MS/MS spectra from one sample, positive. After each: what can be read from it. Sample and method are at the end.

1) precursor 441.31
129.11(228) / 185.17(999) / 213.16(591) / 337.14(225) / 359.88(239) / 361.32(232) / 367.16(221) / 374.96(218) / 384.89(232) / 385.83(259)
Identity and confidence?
Best ion formula, uncertain: C22H41N4O5+. A better scan would help confirm this. It comes off at 211 s.

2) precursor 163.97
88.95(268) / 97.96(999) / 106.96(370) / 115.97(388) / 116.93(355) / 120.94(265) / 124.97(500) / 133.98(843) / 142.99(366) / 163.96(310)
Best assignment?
Reads as inorganic or metal-containing ion. A better scan would help confirm this. Confidence 0.72. It comes off at 64 s.

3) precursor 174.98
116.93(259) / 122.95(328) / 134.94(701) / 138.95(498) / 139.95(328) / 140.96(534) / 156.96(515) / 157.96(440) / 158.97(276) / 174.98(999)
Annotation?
Reads as inorganic or metal-containing ion. A better scan would help confirm this. Confidence 0.72. It comes off at 70 s.

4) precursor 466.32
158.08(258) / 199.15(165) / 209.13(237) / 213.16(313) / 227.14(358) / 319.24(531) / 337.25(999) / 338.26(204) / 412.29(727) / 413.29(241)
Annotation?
Likely glycocholic acid, CC(CCC(=O)NCC(=O)O)C1CCC2C3C(O)CC4CC(O)CCC4(C)C3CC(O)C12C (C26H43NO6, [M+H]+). Class: Steroids and steroid derivatives. Confidence 0.88. It comes off at 282 s.
Candidates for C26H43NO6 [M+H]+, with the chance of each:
- glycocholic acid, CC(CCC(=O)NCC(=O)O)C1CCC2C3C(O)CC4CC(O)CCC4(C)C3CC(O)C12C: 0.88
- none of these: 0.12

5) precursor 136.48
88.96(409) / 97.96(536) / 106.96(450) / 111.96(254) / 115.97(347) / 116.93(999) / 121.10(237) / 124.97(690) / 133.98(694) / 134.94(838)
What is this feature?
Reads as inorganic or metal-containing ion. Confidence 0.80. It comes off at 126 s.

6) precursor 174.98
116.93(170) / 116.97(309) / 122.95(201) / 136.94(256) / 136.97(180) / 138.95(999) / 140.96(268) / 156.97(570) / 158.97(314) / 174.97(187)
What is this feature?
Reads as inorganic or metal-containing ion. Confidence 0.80. It comes off at 95 s.

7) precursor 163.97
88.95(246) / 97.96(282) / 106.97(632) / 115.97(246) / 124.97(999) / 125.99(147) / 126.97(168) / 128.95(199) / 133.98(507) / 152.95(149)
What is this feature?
Reads as inorganic or metal-containing ion. A better scan would help confirm this. Confidence 0.70. It comes off at 165 s.

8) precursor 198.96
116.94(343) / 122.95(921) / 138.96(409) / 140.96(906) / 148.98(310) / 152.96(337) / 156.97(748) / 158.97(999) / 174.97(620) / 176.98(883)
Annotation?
Reads as inorganic or metal-containing ion. A better scan would help confirm this. Confidence 0.76. It comes off at 61 s.

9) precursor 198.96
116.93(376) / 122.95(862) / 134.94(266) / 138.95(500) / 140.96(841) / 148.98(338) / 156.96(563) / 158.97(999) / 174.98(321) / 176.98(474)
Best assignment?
Reads as inorganic or metal-containing ion. A better scan would help confirm this. Confidence 0.67. It comes off at 91 s.

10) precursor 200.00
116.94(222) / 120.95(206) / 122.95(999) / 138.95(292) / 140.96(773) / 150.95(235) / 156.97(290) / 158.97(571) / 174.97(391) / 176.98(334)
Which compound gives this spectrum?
Reads as inorganic or metal-containing ion. A better scan would help confirm this. Confidence 0.74. It comes off at 159 s.

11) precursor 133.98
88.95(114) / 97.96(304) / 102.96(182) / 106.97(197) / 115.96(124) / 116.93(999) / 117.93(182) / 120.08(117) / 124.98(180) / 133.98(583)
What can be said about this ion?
Reads as inorganic or metal-containing ion. Confidence 0.80. It comes off at 94 s.

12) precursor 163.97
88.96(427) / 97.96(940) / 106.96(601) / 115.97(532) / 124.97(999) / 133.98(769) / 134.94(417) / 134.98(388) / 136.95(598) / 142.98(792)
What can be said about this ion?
Reads as inorganic or metal-containing ion. Confidence 0.80. It comes off at 128 s.

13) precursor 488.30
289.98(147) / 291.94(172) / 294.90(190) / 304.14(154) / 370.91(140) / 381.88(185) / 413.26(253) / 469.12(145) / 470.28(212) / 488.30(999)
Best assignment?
Best ion formula, uncertain: C26H43NNaO6+. A better scan would help confirm this. It comes off at 284 s.

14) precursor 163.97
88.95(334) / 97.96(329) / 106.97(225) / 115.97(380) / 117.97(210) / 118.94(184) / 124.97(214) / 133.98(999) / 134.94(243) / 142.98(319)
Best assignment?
Reads as inorganic or metal-containing ion. A better scan would help confirm this. Confidence 0.78. It comes off at 95 s.

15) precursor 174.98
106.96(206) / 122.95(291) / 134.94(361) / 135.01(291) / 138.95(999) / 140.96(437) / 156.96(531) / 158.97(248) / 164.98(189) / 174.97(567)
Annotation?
Reads as inorganic or metal-containing ion. A better scan would help confirm this. Confidence 0.66. It comes off at 125 s.

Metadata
Organism: Acropora yongei
Instrument: maXis
Run details: method: C18 UPLC, positive ESI, maXis Q-TOF; extract: 70% methanol; material: coral tissue extract
Dataset: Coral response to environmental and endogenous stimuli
Tags: coral, bleaching, growth, ontogeny
